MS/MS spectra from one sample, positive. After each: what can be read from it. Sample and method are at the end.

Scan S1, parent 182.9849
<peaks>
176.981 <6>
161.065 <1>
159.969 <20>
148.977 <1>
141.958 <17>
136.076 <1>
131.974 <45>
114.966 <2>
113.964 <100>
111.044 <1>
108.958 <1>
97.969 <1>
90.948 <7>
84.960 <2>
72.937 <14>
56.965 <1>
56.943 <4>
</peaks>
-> Reads as inorganic or metal-containing ion. Eluted at 1.1 min.

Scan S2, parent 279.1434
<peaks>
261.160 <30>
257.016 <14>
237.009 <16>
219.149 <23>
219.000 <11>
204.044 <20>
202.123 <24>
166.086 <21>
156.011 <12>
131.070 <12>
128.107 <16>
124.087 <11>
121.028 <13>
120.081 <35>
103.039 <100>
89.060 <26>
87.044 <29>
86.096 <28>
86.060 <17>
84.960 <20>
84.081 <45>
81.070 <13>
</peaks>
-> Small ions: 131.070 C6H11O3+, 128.107 C7H14NO+, 124.087 C6H10N3+, 120.081 C8H10N+, 103.039 C4H7O3+, 89.060 C4H9O2+, 87.044 C4H7O2+, 86.096 C5H12N+, 86.060 C4H8NO+, 84.081 C5H10N+, 81.070 C6H9+. Possible markers: 120.081 (phenylalanine immonium), 89.060 (polyethylene glycol unit), 86.096 (leucine or isoleucine immonium). Eluted at 1.2 min.

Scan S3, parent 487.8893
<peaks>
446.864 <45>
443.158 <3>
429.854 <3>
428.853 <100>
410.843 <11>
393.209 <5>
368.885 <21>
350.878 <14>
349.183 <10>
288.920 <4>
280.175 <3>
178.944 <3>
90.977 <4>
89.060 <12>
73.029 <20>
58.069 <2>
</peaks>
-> Reads as inorganic or metal-containing ion. Eluted at 1.2 min.

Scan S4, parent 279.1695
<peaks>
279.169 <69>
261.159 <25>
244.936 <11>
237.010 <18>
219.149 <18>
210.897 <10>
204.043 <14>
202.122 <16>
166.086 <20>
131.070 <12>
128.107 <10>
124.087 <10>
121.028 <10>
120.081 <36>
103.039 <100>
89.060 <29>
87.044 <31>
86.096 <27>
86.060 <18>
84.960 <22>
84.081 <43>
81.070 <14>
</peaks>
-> C15H23N2O3+; most likely C15H22N2O3 as [M+H]+. No structure assigned. This scan alone may not settle the call. Eluted at 1.2 min.
Structure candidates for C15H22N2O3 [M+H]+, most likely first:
  9% H-Leu-Phe-OH, CC(C)CC(N)C(=O)NC(Cc1ccccc1)C(=O)O
  5% H-Ile-Phe, CCC(C)C(N)C(=O)NC(Cc1ccccc1)C(=O)O
  86% other
Peaks:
  279.169: C15H23N2O3+ (precursor)
  261.159: C15H21N2O2+ (H2O lost)
  219.149: C13H19N2O+ (C2H4O2 lost)
  202.122: C13H16NO+ (C2H7NO2 lost)
  166.086: C9H12NO2+
  131.070: C6H11O3+
  128.107: C7H14NO+
  121.028: C7H5O2+
  120.081: C8H10N+
  103.039: C4H7O3+
  87.044: C4H7O2+
  86.096: C5H12N+
  86.060: C4H8NO+
  84.081: C5H10N+
  81.070: C6H9+

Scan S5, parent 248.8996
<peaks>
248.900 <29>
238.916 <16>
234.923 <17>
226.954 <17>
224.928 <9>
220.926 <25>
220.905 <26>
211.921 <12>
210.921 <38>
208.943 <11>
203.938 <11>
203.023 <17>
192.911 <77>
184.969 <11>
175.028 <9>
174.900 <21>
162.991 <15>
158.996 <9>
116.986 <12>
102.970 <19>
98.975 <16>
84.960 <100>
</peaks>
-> Reads as inorganic or metal-containing ion. Eluted at 1.1 min.

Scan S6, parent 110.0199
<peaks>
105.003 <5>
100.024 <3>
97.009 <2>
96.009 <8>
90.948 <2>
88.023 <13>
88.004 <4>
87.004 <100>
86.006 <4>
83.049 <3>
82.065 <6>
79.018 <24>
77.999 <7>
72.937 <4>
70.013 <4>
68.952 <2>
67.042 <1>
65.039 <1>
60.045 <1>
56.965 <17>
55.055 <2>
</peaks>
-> Likely magnesium adduct ion: MgC2H4N3O+. This scan alone may not settle the call. Eluted at 1.1 min.

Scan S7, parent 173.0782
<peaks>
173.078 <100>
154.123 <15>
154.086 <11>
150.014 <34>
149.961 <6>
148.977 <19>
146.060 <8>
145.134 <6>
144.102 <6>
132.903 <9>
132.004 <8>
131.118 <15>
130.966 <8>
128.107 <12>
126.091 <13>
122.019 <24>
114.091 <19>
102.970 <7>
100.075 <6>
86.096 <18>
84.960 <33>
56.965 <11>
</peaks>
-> Unassigned. Eluted at 1.2 min.

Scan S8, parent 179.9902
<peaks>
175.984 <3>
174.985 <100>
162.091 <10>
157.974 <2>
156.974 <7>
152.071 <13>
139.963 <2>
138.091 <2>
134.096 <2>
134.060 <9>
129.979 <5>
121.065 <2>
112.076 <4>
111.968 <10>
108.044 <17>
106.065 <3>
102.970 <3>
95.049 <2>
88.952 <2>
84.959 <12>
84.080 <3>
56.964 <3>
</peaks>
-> Unknown. Eluted at 1.1 min.

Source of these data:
Source: Homo sapiens
Instrument: Q Exactive
Study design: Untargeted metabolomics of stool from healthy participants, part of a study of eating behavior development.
Extract: ethanol-water (9:1)
Material: stool
Method: C18 RP-UHPLC, Q Exactive, positive mode
Clinical group: healthy
Title: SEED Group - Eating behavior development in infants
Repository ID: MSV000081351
